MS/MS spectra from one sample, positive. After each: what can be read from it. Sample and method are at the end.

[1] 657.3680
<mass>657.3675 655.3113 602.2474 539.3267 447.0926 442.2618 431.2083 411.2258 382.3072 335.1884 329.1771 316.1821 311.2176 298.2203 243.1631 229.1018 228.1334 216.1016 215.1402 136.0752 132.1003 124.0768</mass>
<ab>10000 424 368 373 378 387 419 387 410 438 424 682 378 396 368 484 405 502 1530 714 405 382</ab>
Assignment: Tentative composition C28H58NaO15+. Another ion of the same compound would help confirm this. Eluted at 4.2 min.

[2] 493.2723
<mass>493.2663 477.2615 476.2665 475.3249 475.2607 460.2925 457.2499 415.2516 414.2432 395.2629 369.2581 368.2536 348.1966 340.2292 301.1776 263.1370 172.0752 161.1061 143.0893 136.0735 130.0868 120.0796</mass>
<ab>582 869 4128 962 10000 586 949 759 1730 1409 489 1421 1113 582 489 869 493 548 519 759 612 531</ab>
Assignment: Tentative composition C29H37N2O5+. Eluted at 4.3 min.
Possible structures for C29H38N2O6 [M+H-H2O]+ (probability): Maltophilin, CCC1CC2CC3C4CC=CC(=O)NCCC(O)C5NC(=O)C(=C(O)C=CC4CC(=O)C3C2C1C)C5=O 0.14; none of these 0.86
Fragment ions: 493.2663 = precursor; 475.2607 = C29H35N2O4+ (H2O lost); 457.2499 = C29H33N2O3+ (2 H2O lost); 415.2516 = C25H35O5+ (C4H2N2 lost); 414.2432 = C28H32NO2+ (CH5NO3 lost); 368.2536 = C28H32+•; 348.1966 = C23H26NO2+ (C6H11NO3 lost); 340.2292 = C22H30NO2+ (C7H7NO3 lost); 301.1776 = C14H25N2O5+ (C15H12 lost); 130.0868 = C6H12NO2+

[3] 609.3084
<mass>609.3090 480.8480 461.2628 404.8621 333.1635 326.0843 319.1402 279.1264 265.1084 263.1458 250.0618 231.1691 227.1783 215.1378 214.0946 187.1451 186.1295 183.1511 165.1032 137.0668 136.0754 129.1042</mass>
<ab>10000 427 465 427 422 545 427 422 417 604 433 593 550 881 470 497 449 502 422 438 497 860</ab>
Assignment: Tentative composition C26H50NaO14+. Another ion of the same compound would help confirm this. Eluted at 3.9 min.

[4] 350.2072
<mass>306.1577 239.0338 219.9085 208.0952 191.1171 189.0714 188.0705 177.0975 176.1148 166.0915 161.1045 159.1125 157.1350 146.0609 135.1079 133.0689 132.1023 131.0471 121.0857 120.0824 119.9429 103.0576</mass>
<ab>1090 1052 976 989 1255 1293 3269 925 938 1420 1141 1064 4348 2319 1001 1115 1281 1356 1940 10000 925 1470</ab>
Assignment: Likely formula C18H27N3O4 ([M+H]+, ion C18H28N3O4+). A better scan would help confirm this. Eluted at 4.1 min.
Possible structures for C18H27N3O4 [M+H]+ (probability): Ala-Leu-Phe, CC(C)CC(NC(=O)C(C)N)C(=O)NC(Cc1ccccc1)C(=O)O 0.05; CCC(NC(=O)C(N)C(C)C)C(=O)NC(Cc1ccccc1)C(=O)O (in silico) 0.04; Ala-Ile-Phe, CCC(C)C(NC(=O)C(C)N)C(=O)NC(Cc1ccccc1)C(=O)O 0.03; none of these 0.88
Fragment ions: 306.1577 = C16H22N2O4+•; 188.0705 = C11H10NO2+ (C7H18N2O2 lost); 157.1350 = C8H17N2O+ (C10H11NO3 lost); 146.0609 = C9H8NO+; 132.1023 = C6H14NO2+; 120.0824 = C8H10N+

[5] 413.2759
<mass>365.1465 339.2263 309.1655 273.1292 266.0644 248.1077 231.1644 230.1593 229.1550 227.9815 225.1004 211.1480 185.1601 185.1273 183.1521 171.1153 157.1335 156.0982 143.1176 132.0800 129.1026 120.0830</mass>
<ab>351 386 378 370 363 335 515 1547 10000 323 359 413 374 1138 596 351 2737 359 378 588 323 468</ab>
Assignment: Likely formula C20H36N4O5 ([M+H]+, ion C20H37N4O5+). Eluted at 4.0 min.
Fragment ions: 229.1550 = C11H21N2O3+ (C9H16N2O2 lost); 211.1480 = C16H19+; 157.1335 = C8H17N2O+

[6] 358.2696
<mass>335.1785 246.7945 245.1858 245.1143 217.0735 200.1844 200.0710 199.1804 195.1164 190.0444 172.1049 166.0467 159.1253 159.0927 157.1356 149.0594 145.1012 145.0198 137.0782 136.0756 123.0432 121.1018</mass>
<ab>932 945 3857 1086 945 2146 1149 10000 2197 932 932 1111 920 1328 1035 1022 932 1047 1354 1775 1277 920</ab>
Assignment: Tentative composition C18H36N3O4+. A better scan would help confirm this. Eluted at 4.1 min.
Possible structures for C18H35N3O4 [M+H]+ (probability): Leu-leu-leu, CC(C)CC(N)C(=O)NC(CC(C)C)C(=O)NC(CC(C)C)C(=O)O 0.12; Ile-Ile-Ile, CCC(C)C(N)C(=O)NC(C(=O)NC(C(=O)O)C(C)CC)C(C)CC 0.06; Leu-Ile-Ile, CCC(C)C(NC(=O)C(NC(=O)C(N)CC(C)C)C(C)CC)C(=O)O 0.04; none of these 0.78
Fragment ions: 245.1858 = C12H25N2O3+ (C6H11NO lost); 199.1804 = C11H23N2O+ (C7H13NO3 lost); 159.0927 = C10H11N2+ (C8H25NO4 lost); 145.1012 = C11H13+; 136.0756 = C8H10NO+; 123.0432 = C5H5N3O+•; 121.1018 = C9H13+

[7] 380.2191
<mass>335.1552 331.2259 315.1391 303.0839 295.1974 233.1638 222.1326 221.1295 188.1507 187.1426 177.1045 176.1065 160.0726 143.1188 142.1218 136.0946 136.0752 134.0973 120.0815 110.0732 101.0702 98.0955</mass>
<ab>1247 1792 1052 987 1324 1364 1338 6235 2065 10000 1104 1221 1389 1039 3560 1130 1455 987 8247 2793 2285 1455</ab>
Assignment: Tentative composition C19H30N3O5+. A better scan would help confirm this. Eluted at 3.9 min.

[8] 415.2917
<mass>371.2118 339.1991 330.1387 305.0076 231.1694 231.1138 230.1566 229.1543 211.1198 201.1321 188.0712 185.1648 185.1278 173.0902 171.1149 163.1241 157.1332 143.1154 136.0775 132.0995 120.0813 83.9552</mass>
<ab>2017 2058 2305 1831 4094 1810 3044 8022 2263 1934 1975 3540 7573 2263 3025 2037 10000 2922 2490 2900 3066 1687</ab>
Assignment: Tentative composition C20H39N4O5+. A better scan would help confirm this. Eluted at 4.0 min.

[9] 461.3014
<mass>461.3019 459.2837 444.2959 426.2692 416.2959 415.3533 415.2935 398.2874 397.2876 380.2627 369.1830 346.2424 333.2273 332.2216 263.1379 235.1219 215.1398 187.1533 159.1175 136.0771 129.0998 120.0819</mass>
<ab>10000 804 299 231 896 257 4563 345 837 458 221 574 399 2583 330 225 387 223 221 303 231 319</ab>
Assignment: Mass differences fit CH2O2 + H2O to 397.2876. Fragments with one fitting formula: 136.0771 C8H10NO+, 120.0819 C8H10N+. Formula: undetermined. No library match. Eluted at 4.0 min.

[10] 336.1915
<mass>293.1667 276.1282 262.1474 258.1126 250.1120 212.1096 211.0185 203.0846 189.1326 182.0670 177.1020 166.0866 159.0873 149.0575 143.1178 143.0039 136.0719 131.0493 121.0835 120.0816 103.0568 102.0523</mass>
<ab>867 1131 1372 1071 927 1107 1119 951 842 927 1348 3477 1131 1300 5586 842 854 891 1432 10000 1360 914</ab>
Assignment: Likely formula C17H25N3O4 ([M+H]+, ion C17H26N3O4+). A better scan would help confirm this. Eluted at 4.0 min.
Possible structures for C17H25N3O4 [M+H]+ (probability): Gly-Leu-Phe, CC(C)CC(NC(=O)CN)C(=O)NC(Cc1ccccc1)C(=O)O 0.17; Val-Ala-Phe, CC(NC(=O)C(N)C(C)C)C(=O)NC(Cc1ccccc1)C(=O)O 0.09; Ala-Val-Phe, CC(N)C(=O)NC(C(=O)NC(Cc1ccccc1)C(=O)O)C(C)C 0.06; Leu-Gly-Phe, CC(C)CC(N)C(=O)NCC(=O)NC(Cc1ccccc1)C(=O)O 0.04; Gly-Ile-Phe, CCC(C)C(NC(=O)CN)C(=O)NC(Cc1ccccc1)C(=O)O 0.03; none of these 0.61
Fragment ions: 258.1126 = C15H16NO3+ (C2H10N2O lost); 177.1020 = C10H13N2O+ (C7H13NO3 lost); 166.0866 = C9H12NO2+ (C8H14N2O2 lost); 149.0575 = C4H9N2O4+ (C13H17N lost); 143.1178 = C7H15N2O+ (C10H11NO3 lost); 136.0719 = C3H10N3O3+; 131.0493 = C9H7O+; 120.0816 = C8H10N+

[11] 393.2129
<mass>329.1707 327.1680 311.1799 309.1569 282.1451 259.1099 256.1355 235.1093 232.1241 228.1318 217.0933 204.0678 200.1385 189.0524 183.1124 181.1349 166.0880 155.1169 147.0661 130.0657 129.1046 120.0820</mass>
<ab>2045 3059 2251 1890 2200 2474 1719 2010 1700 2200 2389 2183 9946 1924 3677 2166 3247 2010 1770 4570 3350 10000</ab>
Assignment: Tentative composition C19H29N4O5+. Eluted at 4.0 min.
Possible structures for C19H28N4O5 [M+H]+ (probability): Gln-Val-Phe, CC(C)C(NC(=O)C(N)CCC(N)=O)C(=O)NC(Cc1ccccc1)C(=O)O 0.21; Asn-Ile-Phe, CCC(C)C(NC(=O)C(N)CC(N)=O)C(=O)NC(Cc1ccccc1)C(=O)O 0.04; Phe-Gln-Val, CC(C)C(NC(=O)C(CCC(N)=O)NC(=O)C(N)Cc1ccccc1)C(=O)O 0.03; none of these 0.72
Fragment ions: 327.1680 = C14H23N4O5+ (C5H6 lost); 309.1569 = C14H21N4O4+ (C5H8O lost); 282.1451 = C13H20N3O4+ (C6H9NO lost); 259.1099 = C14H15N2O3+ (C5H14N2O2 lost); 256.1355 = C16H18NO2+ (C3H11N3O3 lost); 235.1093 = C12H15N2O3+ (C7H14N2O2 lost); 217.0933 = C7H13N4O4+ (C12H16O lost); 204.0678 = C11H10NO3+ (C8H19N3O2 lost); 189.0524 = C6H9N2O5+; 181.1349 = C10H17N2O+; 166.0880 = C9H12NO2+; 147.0661 = C6H11O4+; 130.0657 = C9H8N+; 120.0820 = C8H10N+

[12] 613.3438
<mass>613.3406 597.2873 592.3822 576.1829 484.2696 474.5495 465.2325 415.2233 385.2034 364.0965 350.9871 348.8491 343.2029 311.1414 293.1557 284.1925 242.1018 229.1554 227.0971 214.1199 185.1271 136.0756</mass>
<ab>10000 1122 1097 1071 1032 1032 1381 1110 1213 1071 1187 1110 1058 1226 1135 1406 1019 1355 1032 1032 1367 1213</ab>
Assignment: Tentative composition C26H54NaO14+. Another ion of the same compound would help confirm this. Eluted at 4.1 min.

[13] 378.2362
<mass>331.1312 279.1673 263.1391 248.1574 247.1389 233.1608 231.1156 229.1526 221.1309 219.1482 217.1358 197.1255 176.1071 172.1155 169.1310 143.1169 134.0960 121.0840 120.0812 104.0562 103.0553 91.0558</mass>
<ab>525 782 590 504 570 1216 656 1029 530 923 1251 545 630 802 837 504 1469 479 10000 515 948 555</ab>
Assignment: Fragments with one fitting formula: 120.0812 C8H10N+, 103.0553 C8H7+. Often a marker: 120.0812 (phenylalanine immonium); isomers are possible. Formula: undetermined. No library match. Eluted at 4.2 min.

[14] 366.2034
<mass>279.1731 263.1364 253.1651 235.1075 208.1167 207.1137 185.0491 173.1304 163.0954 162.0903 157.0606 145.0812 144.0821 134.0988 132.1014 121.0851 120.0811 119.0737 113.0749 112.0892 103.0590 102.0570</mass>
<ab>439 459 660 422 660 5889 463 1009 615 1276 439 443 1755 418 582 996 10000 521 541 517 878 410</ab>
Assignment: Likely formula C18H27N3O5 ([M+H]+, ion C18H28N3O5+). Eluted at 3.9 min.
Possible structures for C18H27N3O5 [M+H]+ (probability): Ser-Phe-Leu, CC(C)CC(NC(=O)C(Cc1ccccc1)NC(=O)C(N)CO)C(=O)O 0.23; Ser-Phe-Ile, CCC(C)C(NC(=O)C(Cc1ccccc1)NC(=O)C(N)CO)C(=O)O 0.15; none of these 0.62
Fragment ions: 279.1731 = C15H23N2O3+ (C3H5NO2 lost); 235.1075 = C12H15N2O3+ (C6H13NO2 lost); 207.1137 = C11H15N2O2+ (C7H13NO3 lost); 173.1304 = C8H17N2O2+ (C10H11NO3 lost); 157.0606 = C6H9N2O3+; 144.0821 = C10H10N+; 120.0811 = C8H10N+

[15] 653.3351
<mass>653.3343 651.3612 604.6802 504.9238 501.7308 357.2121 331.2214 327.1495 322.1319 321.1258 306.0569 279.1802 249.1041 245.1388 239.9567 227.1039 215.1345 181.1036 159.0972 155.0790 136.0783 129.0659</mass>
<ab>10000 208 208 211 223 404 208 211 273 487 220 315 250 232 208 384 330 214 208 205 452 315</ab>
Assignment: Tentative composition C28H54NaO15+. Another ion of the same compound would help confirm this. Eluted at 4.1 min.

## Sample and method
Organism: Homo sapiens
Instrument: maXis
Study design: MS/MS data were collected from human stool samples in a time course study.
Sample: material: stool; method: maXis instrument, MS/MS
Project: Human Stool Study from Human Stool
Keywords: Human, Time Course, Stool
